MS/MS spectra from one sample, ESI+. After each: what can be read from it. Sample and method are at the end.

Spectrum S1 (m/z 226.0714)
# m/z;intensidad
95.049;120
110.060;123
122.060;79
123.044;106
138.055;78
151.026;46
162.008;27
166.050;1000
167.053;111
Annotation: Precursor loses C2H4O2 to 166.050. Tentatively HDMBOA, COc1ccc2c(c1)OC(O)C(=O)N2OC (C10H11NO5, [M+H]+). Confidence 0.66. Observed at 142 s.
Possible structures for C10H11NO5 [M+H]+ (probability): HDMBOA, COc1ccc2c(c1)OC(O)C(=O)N2OC 0.66; 4-hydroxy-2,7-dimethoxy-1,4-benzoxazin-3-one, COc1ccc2c(c1)OC(OC)C(=O)N2O 0.04; COC(=O)C(=O)Nc1cc(OC)ccc1O (in silico) 0.03; not listed 0.27

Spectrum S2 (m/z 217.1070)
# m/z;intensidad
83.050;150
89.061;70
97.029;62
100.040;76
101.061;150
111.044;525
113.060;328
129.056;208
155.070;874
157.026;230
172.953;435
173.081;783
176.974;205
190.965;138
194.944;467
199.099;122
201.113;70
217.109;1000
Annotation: By mass alone: 97.029 C5H5O2+. Ranked ion formulas (unconfirmed): C10H17O5+ 0.56. Top candidate: [M+H]+ of C10H16O5. Observed at 145 s.

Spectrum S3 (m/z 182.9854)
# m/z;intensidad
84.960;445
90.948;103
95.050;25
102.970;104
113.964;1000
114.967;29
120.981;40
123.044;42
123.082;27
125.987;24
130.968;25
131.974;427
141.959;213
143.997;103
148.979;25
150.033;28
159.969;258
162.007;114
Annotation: Reads as inorganic or metal-containing ion. Confidence 0.80. Observed at 147 s.

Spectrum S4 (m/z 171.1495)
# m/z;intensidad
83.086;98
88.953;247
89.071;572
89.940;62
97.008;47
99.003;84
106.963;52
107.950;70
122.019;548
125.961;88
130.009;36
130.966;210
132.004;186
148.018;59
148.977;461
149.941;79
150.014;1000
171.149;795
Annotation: Ion formula probably C9H19N2O+. This ion alone may not settle the call. Much of the strong signal is not assigned to this ion. Observed at 148 s.

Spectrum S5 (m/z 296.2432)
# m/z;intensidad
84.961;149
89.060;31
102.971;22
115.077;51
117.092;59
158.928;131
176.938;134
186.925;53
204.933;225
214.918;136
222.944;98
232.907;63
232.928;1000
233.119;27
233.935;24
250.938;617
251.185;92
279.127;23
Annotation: Reads as inorganic or metal-containing ion. A better scan would help confirm this. Confidence 0.78. Observed at 148 s.

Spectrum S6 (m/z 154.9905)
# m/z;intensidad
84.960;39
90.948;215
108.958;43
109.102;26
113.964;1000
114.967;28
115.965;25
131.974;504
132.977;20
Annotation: Reads as inorganic or metal-containing ion. Confidence 0.80. Observed at 148 s.

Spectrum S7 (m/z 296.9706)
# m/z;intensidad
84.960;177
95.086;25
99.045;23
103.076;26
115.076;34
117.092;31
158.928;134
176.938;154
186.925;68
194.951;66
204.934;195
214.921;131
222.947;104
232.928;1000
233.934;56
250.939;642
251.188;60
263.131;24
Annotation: Reads as inorganic or metal-containing ion. Confidence 0.80. Observed at 149 s.

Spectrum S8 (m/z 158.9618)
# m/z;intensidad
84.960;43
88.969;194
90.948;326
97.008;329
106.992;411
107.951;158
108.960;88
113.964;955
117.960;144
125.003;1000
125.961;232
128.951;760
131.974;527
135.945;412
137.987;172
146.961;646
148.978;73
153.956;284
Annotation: Reads as inorganic or metal-containing ion. Confidence 0.80. Observed at 149 s.

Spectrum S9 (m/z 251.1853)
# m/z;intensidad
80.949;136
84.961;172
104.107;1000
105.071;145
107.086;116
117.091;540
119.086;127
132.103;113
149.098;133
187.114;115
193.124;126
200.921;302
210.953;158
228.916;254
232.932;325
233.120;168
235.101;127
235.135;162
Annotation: Ion formula probably C12H27O5+. A better scan would help confirm this. Much of the strong signal is not assigned to this ion. Observed at 149 s.

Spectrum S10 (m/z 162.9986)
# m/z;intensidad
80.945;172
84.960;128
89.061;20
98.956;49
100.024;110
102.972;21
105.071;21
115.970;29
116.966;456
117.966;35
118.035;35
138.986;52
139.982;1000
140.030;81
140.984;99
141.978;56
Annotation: Reads as inorganic or metal-containing ion. Confidence 0.80. Observed at 151 s.

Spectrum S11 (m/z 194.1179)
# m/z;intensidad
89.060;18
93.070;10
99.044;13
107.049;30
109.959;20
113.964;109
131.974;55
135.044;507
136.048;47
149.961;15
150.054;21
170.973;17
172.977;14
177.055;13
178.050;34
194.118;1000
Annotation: Precursor loses C3H9N to 135.044. Ion formula probably C11H16NO2+. Confidence 0.79. Observed at 152 s.

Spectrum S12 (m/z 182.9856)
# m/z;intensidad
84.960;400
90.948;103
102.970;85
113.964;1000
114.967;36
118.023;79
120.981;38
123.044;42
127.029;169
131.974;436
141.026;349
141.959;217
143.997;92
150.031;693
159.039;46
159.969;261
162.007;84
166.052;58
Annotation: Reads as inorganic or metal-containing ion. Confidence 0.80. Observed at 153 s.

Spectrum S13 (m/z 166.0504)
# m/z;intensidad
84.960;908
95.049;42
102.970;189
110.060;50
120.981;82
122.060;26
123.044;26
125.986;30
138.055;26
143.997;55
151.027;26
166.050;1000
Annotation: Ion formula probably C8H8NO3+. Possibly formed in the source. Much of the strong signal is not assigned to this ion. Observed at 153 s.

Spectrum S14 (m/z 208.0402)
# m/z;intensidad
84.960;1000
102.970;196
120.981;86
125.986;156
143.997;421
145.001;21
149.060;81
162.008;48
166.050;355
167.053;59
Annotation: Probably not a sample metabolite as such: calcium adduct ion, CaC7H10N3O2+. A better scan would help confirm this. Confidence 0.74. Observed at 153 s.

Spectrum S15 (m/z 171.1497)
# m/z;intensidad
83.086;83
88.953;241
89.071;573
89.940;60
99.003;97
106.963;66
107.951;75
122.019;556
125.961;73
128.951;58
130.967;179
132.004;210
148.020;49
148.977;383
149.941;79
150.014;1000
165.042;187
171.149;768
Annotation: Ion formula probably C9H19N2O+. This ion alone may not settle the call. Much of the strong signal is not assigned to this ion. Observed at 154 s.

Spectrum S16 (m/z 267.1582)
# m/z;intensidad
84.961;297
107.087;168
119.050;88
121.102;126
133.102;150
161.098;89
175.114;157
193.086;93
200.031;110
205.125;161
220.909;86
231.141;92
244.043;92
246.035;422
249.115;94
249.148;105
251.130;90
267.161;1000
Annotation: Precursor loses H2O to 249.148. Composition C15H23O4+; not identified further. A better scan would help confirm this. Observed at 154 s.

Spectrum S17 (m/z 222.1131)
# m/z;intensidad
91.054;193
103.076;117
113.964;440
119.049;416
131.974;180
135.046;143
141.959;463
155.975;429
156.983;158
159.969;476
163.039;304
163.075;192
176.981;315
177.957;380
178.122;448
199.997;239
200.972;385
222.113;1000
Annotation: Precursor loses CO2 to 178.122, C3H9N to 163.039. Composition C12H16NO3+; not identified further. A better scan would help confirm this. Much of the strong signal is not assigned to this ion. Observed at 154 s.

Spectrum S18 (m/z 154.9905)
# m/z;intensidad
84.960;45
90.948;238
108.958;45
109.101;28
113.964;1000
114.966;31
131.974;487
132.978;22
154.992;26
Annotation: Reads as inorganic or metal-containing ion. Confidence 0.80. Observed at 156 s.

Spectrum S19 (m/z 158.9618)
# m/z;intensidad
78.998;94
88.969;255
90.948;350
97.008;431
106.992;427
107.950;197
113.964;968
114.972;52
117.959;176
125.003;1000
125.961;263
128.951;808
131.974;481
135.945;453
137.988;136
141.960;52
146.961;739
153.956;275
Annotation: Reads as inorganic or metal-containing ion. Confidence 0.80. Observed at 157 s.

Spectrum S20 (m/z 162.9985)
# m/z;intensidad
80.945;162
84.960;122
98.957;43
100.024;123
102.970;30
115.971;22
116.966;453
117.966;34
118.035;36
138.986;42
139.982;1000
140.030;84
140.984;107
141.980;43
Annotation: Reads as inorganic or metal-containing ion. Confidence 0.80. Observed at 157 s.

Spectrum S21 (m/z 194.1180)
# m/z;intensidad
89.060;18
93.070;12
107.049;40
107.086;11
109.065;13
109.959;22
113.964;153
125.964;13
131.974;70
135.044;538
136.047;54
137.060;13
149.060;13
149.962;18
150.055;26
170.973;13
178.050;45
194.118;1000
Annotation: Precursor loses C3H9N to 135.044. Ion formula probably C11H16NO2+. Confidence 0.79. Observed at 158 s.

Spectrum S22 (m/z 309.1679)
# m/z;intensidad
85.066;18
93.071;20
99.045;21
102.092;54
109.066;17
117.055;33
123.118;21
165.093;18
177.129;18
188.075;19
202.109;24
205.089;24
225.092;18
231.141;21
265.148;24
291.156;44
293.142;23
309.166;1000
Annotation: Precursor loses H2O to 291.156. Ion formula probably C15H26NaO5+. This ion alone may not settle the call. Observed at 158 s.

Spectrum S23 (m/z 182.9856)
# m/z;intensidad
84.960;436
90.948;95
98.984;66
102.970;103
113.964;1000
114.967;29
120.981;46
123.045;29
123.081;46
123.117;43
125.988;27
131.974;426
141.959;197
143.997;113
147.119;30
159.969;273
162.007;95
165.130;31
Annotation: Reads as inorganic or metal-containing ion. Confidence 0.80. Observed at 159 s.

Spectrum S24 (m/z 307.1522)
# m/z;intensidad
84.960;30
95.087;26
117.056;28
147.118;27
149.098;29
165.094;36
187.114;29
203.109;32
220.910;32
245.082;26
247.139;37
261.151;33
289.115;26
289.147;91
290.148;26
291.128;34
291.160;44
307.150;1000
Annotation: Ion formula probably C15H24NaO5+. Observed at 159 s.

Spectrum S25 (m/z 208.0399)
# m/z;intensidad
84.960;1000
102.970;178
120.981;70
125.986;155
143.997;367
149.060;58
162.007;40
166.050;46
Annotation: Probably not a sample metabolite as such: calcium adduct ion, CaC7H10N3O2+. Confidence 0.80. Observed at 159 s.

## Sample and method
Organism or sample type: Zea mays
Instrument: Q-Exactive
Preparation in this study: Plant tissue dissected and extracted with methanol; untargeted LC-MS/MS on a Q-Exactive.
Treatment: untreated control
Material: corn plant tissue
Extract: methanol
Data set: Corn-Bacillus Interaction V
